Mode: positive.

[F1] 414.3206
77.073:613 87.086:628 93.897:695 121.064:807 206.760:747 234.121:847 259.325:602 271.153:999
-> Tentative composition C23H44NO5+. A better scan would help confirm this. Some main peaks are unassigned, so the spectrum may be mixed. The spectrum may be mixed. Eluted at 11.1 min. Energy setting: 35.

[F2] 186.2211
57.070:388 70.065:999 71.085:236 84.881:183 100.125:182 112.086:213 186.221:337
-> Ion formula C12H28N+; adduct and structure open. The spectrum may be mixed. Eluted at 11.1 min. Energy setting: 35.

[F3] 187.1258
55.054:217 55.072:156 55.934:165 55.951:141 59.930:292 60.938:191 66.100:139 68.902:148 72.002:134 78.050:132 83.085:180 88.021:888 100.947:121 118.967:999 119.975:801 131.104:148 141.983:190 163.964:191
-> Reads as inorganic or metal-containing ion. Eluted at 11.1 min. Energy setting: 35.

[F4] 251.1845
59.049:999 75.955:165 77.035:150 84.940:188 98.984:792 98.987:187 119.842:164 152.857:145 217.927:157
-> Tentative composition C12H27O5+. A better scan would help confirm this. Some main peaks are unassigned, so the spectrum may be mixed. Eluted at 11.1 min. Energy setting: 35.

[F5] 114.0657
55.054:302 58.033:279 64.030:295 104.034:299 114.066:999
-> Likely formula C4H7N3O ([M+H]+, ion C4H8N3O+). The spectrum may be mixed. Eluted at 11.2 min. Energy setting: 35.

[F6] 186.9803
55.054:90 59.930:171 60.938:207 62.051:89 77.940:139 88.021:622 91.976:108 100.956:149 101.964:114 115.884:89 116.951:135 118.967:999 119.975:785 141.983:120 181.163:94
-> Reads as inorganic or metal-containing ion. The spectrum may be mixed. Eluted at 11.2 min. Energy setting: 35.

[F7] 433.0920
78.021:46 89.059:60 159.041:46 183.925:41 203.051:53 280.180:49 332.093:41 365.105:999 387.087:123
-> Neutral losses: CH2O2 to 387.087. Eluted at 11.2 min. Energy setting: 35.

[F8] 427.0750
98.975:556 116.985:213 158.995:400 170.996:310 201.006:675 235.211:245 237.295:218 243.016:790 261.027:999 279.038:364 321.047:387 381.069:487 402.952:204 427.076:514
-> Reads as metal adduct ion. Eluted at 11.2 min. Energy setting: 35.

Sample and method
Source: Homo sapiens
MS platform: Obitrap ID-X Tribrid
Decomposition stage: Skeletonised
Clinical group: deceased body donor
Material: tibial bone
Method: HILIC, positive ESI, metabolomics
Time: 834 days post-mortem
Title: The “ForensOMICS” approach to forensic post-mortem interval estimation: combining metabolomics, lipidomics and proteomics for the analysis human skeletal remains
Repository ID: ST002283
